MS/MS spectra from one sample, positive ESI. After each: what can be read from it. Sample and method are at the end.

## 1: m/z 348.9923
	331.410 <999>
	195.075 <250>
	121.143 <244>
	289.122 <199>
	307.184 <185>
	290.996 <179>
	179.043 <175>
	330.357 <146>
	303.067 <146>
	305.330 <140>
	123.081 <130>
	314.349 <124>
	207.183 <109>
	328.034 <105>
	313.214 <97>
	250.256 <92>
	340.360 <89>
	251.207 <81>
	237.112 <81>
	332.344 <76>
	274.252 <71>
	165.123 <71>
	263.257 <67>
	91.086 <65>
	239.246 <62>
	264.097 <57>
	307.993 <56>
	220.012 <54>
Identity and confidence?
Fragments with one fitting formula: 123.081 C8H11O+, 91.086 C3H11N2O+. RT = 4917 s

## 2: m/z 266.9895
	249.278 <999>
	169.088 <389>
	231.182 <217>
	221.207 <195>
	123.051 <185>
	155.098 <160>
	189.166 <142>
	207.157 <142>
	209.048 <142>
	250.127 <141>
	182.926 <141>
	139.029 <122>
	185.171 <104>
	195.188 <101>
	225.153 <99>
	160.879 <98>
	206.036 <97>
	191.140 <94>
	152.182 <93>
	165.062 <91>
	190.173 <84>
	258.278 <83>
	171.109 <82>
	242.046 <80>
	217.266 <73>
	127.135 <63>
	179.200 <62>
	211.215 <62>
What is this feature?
Likely inorganic or metal-containing ion. This scan alone may not settle the call. Confidence 0.78. RT = 4741 s

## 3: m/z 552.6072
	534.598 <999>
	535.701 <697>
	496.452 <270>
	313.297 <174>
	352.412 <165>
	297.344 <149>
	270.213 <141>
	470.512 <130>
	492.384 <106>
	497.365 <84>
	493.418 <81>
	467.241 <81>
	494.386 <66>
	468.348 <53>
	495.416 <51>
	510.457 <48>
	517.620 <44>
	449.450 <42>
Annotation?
Best ion formula, uncertain: C37H78NO+. RT = 5265 s

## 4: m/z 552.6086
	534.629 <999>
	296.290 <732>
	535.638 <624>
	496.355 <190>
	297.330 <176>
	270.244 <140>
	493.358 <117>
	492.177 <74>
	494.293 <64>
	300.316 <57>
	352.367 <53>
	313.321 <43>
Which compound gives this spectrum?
Best ion formula, uncertain: C37H78NO+. This scan alone may not settle the call. RT = 4762 s

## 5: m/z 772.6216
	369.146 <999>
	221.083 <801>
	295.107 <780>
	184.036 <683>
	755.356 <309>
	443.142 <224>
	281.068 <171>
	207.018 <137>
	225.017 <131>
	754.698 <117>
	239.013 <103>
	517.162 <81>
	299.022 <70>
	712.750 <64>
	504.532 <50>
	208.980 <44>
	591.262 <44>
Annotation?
Best ion formula, uncertain: C44H87NO7P+. RT = 3909 s

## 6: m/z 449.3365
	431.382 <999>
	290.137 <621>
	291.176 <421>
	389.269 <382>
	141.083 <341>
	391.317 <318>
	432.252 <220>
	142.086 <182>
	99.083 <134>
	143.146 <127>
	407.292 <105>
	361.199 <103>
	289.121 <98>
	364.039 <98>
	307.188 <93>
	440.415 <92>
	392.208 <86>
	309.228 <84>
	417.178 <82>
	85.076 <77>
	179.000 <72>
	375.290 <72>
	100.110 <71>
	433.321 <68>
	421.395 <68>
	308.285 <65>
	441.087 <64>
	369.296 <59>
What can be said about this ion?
Fragments with one fitting formula: 142.086 C7H12NO2+, 85.076 C4H9N2+. RT = 5234 s

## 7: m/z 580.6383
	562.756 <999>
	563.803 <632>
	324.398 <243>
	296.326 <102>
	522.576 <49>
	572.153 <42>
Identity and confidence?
Likely inorganic or metal-containing ion. Confidence 0.65. RT = 4799 s

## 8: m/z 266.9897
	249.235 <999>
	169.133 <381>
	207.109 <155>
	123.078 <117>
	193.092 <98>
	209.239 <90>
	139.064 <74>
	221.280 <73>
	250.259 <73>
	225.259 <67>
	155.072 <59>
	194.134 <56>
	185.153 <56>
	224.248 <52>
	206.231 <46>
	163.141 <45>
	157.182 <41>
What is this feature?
Likely inorganic or metal-containing ion. This scan alone may not settle the call. Confidence 0.78. RT = 4489 s

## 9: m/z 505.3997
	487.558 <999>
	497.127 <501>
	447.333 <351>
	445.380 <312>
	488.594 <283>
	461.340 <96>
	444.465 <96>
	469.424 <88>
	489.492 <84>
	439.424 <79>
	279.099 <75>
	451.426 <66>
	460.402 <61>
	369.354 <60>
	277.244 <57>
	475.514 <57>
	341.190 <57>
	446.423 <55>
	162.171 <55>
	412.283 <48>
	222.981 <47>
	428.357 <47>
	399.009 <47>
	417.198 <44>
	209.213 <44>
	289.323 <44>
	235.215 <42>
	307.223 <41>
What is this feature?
Losses from the precursor: C2H4O2 to 445.380. Fragments with one fitting formula: 162.171 C6H20N5+. RT = 5252 s

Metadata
Organism: Homo sapiens
Acquired on: LTQ Orbitrap Velos
This injection: time: 24 h; material: primary lung fibroblasts; treatment: icMERS-CoV infection; method: lipidomics LC-MS/MS, positive mode, HSS T3, LTQ Orbitrap Velos
Project: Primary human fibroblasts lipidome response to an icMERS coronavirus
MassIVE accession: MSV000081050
